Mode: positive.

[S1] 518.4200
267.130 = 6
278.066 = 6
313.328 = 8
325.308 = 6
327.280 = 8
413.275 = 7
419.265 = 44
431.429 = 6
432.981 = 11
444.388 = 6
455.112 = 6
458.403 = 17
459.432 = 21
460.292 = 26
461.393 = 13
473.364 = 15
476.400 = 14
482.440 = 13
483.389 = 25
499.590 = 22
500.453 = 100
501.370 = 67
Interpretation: Best ion formula, uncertain: C32H56NO4+. Some main peaks are unassigned, so the spectrum may be mixed. Elutes at 80.6 min.

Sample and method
Species: Mus musculus
MS platform: LTQ Orbitrap Velos
Material: lung
Time: 1 days
Method: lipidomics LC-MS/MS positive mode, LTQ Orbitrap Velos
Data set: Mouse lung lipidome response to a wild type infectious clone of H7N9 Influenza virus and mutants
Keywords: omics, lipidomics, H7N9
MassIVE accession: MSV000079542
